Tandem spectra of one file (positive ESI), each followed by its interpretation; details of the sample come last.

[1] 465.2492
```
(189.104 6)
(236.878 8)
(320.879 8)
(355.797 6)
(359.889 11)
(370.877 7)
(385.294 100) <C20H42NaO5+ loss of SO3>
(386.301 20)
(411.225 7)
(414.715 6)
(419.174 11)
(440.898 7)
(462.768 8)
(463.285 12)
```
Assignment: Tentatively CCCCCCCCCCCCOCCOCCOCCOCCOS(=O)(=O)O or a related isomer (C20H42O8S, [M+Na]+). A better scan would help confirm this. (p = 0.57). Retention time: 6.3 min.
Ranked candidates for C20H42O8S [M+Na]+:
CCCCCCCCCCCCOCCOCCOCCOCCOS(=O)(=O)O, p=57%
not listed, p=43%

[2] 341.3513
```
(98.097 2)
(105.035 1)
(239.236 1)
(254.925 1)
(291.032 2)
(293.867 1)
(296.293 57) <C19H38NO+ loss of C2H7N>
(297.296 10)
(298.302 2)
(302.956 2)
(320.663 2)
(322.899 1)
(339.285 2)
(341.353 100) <C21H45N2O+ (precursor)>
```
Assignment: Ion C21H45N2O+, likely [M+H]+ of C21H44N2O; structure open. A better scan would help confirm this. (p = 0.89). Retention time: 6.0 min.
Ranked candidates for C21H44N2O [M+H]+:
N-[3-(dimethylamino)propyl]hexadecanamide, CCCCCCCCCCCCCCCC(=O)NCCCN(C)C, p=36%
N-[2-(dimethylamino)ethyl]heptadecanamide, CCCCCCCCCCCCCCCCC(=O)NCCN(C)C, p=4%
not listed, p=60%

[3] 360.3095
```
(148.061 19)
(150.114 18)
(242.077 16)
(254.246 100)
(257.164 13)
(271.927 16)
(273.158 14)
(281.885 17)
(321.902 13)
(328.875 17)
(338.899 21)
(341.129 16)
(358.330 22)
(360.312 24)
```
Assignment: Composition C20H42NO4+; not identified further. A better scan would help confirm this. Much of the strong signal is not assigned to this ion. Retention time: 6.1 min.

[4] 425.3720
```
(109.104 1)
(261.877 1)
(322.310 100) <C21H40NO+>
(323.312 21)
(324.311 2)
(387.147 1)
(390.855 1)
(405.160 1)
(423.174 1)
(425.374 27) <C25H49N2O3+ (precursor)>
```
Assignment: Tentatively CCCCCCCCC=CCCCCCCCC(=O)NCCC[N+](C)(C)CC(=O)[O-] or a related isomer (C25H48N2O3, [M+H]+). (p = 0.69). Retention time: 6.0 min.
Ranked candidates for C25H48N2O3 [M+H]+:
CCCCCCCCC=CCCCCCCCC(=O)NCCC[N+](C)(C)CC(=O)[O-], p=69%
not listed, p=31%

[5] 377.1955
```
(217.022 6)
(227.028 6)
(233.071 7)
(252.138 5)
(273.023 5)
(275.096 7)
(280.926 9)
(294.859 5)
(297.238 100) <C16H34NaO3+ loss of SO3>
(298.242 15)
(331.197 4)
(348.684 7)
(357.875 5)
(377.192 12)
```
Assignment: Tentative composition C16H34NaO6S+. A better scan would help confirm this. (p = 0.79). Retention time: 6.0 min.
Ranked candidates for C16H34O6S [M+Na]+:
2-(2-dodecoxyethoxy)ethyl hydrogen sulfate, CCCCCCCCCCCCOCCOCCOS(=O)(=O)O, p=30%
not listed, p=70%

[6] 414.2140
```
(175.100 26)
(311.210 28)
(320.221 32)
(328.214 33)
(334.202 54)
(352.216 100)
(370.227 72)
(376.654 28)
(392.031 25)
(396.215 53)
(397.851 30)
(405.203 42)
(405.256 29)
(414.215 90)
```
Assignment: Precursor loses CO2 to 370.227, C3H2O3 to 328.214. Retention time: 5.9 min.

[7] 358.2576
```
(97.100 8) <C7H13+>
(102.056 13) <C4H8NO2+>
(130.049 34) <C5H8NO3+>
(148.060 100) <C5H10NO4+>
(163.074 4) <C10H11O2+>
(176.099 4)
(211.211 11)
(258.979 5)
(296.294 78)
(297.300 12)
(298.298 8)
(330.376 5)
(330.878 4)
(358.256 45) <C19H36NO5+ (precursor)>
```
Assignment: Tentatively 2-(tetradecanoylamino)pentanedioic acid, CCCCCCCCCCCCCC(=O)NC(CCC(=O)O)C(=O)O or a related isomer (C19H35NO5, [M+H]+). (p = 0.58). Retention time: 5.9 min.
Ranked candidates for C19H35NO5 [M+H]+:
2-(tetradecanoylamino)pentanedioic acid, CCCCCCCCCCCCCC(=O)NC(CCC(=O)O)C(=O)O, p=58%
not listed, p=42%

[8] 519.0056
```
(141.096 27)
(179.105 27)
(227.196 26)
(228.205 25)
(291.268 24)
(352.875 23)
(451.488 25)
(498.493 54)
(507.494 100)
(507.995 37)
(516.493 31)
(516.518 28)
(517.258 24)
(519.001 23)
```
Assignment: Not annotated. Retention time: 6.2 min.

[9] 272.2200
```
(90.057 100) <C3H8NO2+>
(109.100 16) <C8H13+>
(140.955 9)
(183.168 11)
(223.926 14)
(227.956 9)
(235.960 13)
(237.223 9)
(257.149 9)
(266.946 20)
```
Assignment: Ion C15H30NO3+, likely [M+H]+ of C15H29NO3; structure open. Class: Carboxylic acids and derivatives. (p = 0.86). Retention time: 5.8 min.
Ranked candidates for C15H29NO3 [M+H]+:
N-Dodecanoyl-N-methylglycine, CCCCCCCCCCCC(=O)N(C)CC(=O)O, p=30%
not listed, p=70%

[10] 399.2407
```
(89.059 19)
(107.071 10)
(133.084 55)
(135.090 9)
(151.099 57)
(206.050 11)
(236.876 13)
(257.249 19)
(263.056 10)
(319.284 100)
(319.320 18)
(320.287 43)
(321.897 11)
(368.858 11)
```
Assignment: Tentative composition C18H39O7S+. Much of the strong signal is not assigned to this ion. Retention time: 6.2 min.

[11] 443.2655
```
(177.112 10) <C8H17O4+>
(195.122 20)
(227.947 8)
(282.993 8)
(363.309 100) <C20H43O5+ loss of SO3>
(364.311 21)
(383.154 8)
(392.717 8)
(419.178 30)
(420.182 10)
(423.169 13)
(431.998 12)
(437.190 32)
(441.362 8)
```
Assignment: Ion C20H43O8S+, likely [M+H]+ of C20H42O8S; structure open. A better scan would help confirm this. (p = 0.71). Retention time: 6.2 min.
Ranked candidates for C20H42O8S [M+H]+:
CCCCCCCCCCCCOCCOCCOCCOCCOS(=O)(=O)O, p=36%
not listed, p=64%

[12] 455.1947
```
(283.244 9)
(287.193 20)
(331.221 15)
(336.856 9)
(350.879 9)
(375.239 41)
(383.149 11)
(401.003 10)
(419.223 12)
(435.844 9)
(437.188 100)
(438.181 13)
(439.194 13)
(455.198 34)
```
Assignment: Precursor loses H2O to 437.188, SO3 to 375.239. Retention time: 6.1 min.

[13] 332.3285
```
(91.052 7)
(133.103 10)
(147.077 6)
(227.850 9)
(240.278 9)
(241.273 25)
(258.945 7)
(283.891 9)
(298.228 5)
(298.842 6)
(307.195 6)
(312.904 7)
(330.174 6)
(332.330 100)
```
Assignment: Tentative composition C23H42N+. A better scan would help confirm this. Retention time: 6.3 min.

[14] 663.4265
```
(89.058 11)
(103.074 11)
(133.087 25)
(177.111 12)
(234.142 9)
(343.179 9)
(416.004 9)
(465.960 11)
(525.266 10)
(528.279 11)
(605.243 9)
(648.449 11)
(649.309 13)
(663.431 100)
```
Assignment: Composition C32H64NaO12+; not identified further. Another ion of the same compound would help confirm this. Retention time: 6.3 min.

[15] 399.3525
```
(135.080 2)
(149.028 2)
(228.904 2)
(282.275 3)
(296.295 100) <C19H38NO+>
(296.349 2)
(297.296 23)
(298.298 7)
(323.924 2)
(351.124 2)
(357.149 2)
(368.133 2)
(371.225 1)
(396.683 3)
```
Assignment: Likely pendecamaine, CCCCCCCCCCCCCCCC(=O)NCCC[N+](C)(C)CC(=O)[O-] or a close isomer (C23H46N2O3, [M+H]+). Class: Carboxylic acids and derivatives. (p = 0.80). Retention time: 5.8 min.
Ranked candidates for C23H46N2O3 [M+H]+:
pendecamaine, CCCCCCCCCCCCCCCC(=O)NCCC[N+](C)(C)CC(=O)[O-], p=80%
not listed, p=20%

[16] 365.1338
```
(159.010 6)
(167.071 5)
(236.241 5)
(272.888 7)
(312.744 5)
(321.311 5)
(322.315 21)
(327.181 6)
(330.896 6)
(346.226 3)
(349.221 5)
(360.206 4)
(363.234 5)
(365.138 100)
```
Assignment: Composition C20H22NaO5+; not identified further. Another ion of the same compound would help confirm this. Retention time: 6.1 min.

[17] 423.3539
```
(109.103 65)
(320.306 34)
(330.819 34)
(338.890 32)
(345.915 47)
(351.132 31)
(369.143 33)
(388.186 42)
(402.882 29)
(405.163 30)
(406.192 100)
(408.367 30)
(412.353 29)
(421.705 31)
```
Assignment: Tentative composition C25H47N2O3+. A better scan would help confirm this. Much of the strong signal is not assigned to this ion. Retention time: 5.7 min.

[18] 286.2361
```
(76.040 100) <C2H6NO2+>
(77.039 4)
(81.074 2)
(83.085 4) <C6H11+>
(95.086 6) <C7H11+>
(99.077 2)
(109.101 3)
(137.131 2)
(151.145 4)
(193.204 4)
(211.205 53) <C14H27O+ loss of C2H5NO2>
(212.207 7)
(268.223 2)
(286.237 77) <C16H32NO3+ (precursor)>
```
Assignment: Tentatively Gly-C14:0, CCCCCCCCCCCCCC(=O)NCC(=O)O or a related isomer (C16H31NO3, [M+H]+). (p = 0.53). Retention time: 6.1 min.
Ranked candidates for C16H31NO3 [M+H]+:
Gly-C14:0, CCCCCCCCCCCCCC(=O)NCC(=O)O, p=23%
not listed, p=77%

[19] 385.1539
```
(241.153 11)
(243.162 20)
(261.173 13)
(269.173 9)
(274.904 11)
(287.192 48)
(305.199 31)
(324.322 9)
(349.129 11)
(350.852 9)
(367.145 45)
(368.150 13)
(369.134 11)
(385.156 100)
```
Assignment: Precursor loses H2O to 367.145, SO3 to 305.199. Retention time: 5.8 min.

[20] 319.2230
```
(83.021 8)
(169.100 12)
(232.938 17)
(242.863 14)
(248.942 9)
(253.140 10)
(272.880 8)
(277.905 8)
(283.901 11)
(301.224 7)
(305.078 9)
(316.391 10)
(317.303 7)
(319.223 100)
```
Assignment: Tentative composition C20H31O3+. A better scan would help confirm this. Retention time: 5.9 min.

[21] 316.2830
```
(106.086 16) <C4H12NO2+>
(106.113 2)
(107.087 3)
(201.167 1)
(230.934 2)
(254.210 2)
(254.248 100) <C16H32NO+ loss of C2H6O2>
(255.250 19)
(256.255 4)
(281.245 2)
(299.011 2)
(316.283 55) <C18H38NO3+ (precursor)>
```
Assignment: Likely N-[2-(2-hydroxyethoxy)ethyl]tetradecanamide, CCCCCCCCCCCCCC(=O)NCCOCCO or a close isomer (C18H37NO3, [M+H]+). Class: Fatty Acyls. (p = 0.79). Retention time: 6.0 min.
Ranked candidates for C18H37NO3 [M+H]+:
N-[2-(2-hydroxyethoxy)ethyl]tetradecanamide, CCCCCCCCCCCCCC(=O)NCCOCCO, p=79%
not listed, p=21%

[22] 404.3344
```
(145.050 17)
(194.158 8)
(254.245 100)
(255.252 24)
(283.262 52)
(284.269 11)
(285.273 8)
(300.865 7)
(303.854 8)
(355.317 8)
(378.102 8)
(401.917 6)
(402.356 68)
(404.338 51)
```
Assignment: Tentative composition C22H46NO5+. A better scan would help confirm this. Retention time: 6.1 min.

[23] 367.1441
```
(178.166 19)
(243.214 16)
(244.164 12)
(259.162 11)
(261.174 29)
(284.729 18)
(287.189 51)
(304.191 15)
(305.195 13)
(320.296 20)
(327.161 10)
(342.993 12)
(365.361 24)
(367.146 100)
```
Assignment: Precursor loses SO3 to 287.189. Retention time: 5.9 min.

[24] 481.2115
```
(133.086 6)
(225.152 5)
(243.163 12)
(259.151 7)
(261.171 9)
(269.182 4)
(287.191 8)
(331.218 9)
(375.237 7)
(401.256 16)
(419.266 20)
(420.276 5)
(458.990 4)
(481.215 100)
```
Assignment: Precursor loses SO3 to 401.256. Tentative formulas, best first: C21H39O8P2+ (80% of fragment height). Retention time: 6.2 min.

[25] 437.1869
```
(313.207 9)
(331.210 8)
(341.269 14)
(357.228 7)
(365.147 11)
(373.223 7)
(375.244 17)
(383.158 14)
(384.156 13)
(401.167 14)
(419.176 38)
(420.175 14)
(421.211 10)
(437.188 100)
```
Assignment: Precursor loses H2O to 419.176, 2 H2O to 401.167, 3 H2O to 383.158, SO3 to 357.228. Retention time: 6.2 min.

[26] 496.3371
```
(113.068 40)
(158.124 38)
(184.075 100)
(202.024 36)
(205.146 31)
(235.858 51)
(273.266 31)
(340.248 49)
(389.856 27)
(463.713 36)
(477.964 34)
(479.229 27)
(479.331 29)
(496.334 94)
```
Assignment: Composition C24H51NO7P+; not identified further. A better scan would help confirm this. Retention time: 5.9 min.

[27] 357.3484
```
(197.065 10)
(236.890 12)
(244.852 8)
(271.125 7)
(282.274 8)
(294.274 8)
(296.294 100) <C19H38NO+ loss of C2H7NO>
(297.236 8)
(297.314 8) <C20H41O+ loss of CH4N2O>
(297.898 9)
(300.898 8)
(323.032 10)
(329.889 10)
(357.352 45) <C21H45N2O2+ (precursor)>
```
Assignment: Ion C21H45N2O2+, likely [M+H]+ of C21H44N2O2; structure open. A better scan would help confirm this. (p = 0.90). Retention time: 5.9 min.
Ranked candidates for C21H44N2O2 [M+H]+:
3-(hexadecanoylamino)-N,N-dimethylpropan-1-amine oxide, CCCCCCCCCCCCCCCC(=O)NCCC[N+](C)(C)[O-], p=39%
N-[3-(2-hydroxyethylamino)propyl]hexadecanamide, CCCCCCCCCCCCCCCC(=O)NCCCNCCO, p=3%
N-[2-(2-hydroxyethylamino)ethyl]heptadecanamide, CCCCCCCCCCCCCCCCC(=O)NCCNCCO, p=3%
not listed, p=55%

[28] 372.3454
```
(112.993 1)
(174.972 1)
(283.262 76) <C18H35O2+ loss of C4H11NO>
(284.264 16)
(317.160 1)
(370.159 1)
(372.348 100) <C22H46NO3+ (precursor)>
```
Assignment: Tentative composition C22H46NO3+. A better scan would help confirm this. (p = 0.79). Retention time: 6.2 min.

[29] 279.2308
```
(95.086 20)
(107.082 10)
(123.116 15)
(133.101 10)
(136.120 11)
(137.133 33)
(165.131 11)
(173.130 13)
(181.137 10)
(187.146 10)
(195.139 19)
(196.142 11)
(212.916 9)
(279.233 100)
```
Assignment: Tentative composition C18H31O2+. Retention time: 5.9 min.

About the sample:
Organism or sample type: Homo sapiens
MS platform: maXis
Run details: material: facial skin swab; extract: ethanol-water 1:1; clinical group: healthy; method: C18 reverse phase, ESI positive, maXis
Study: Shiseido skin samples
Accession: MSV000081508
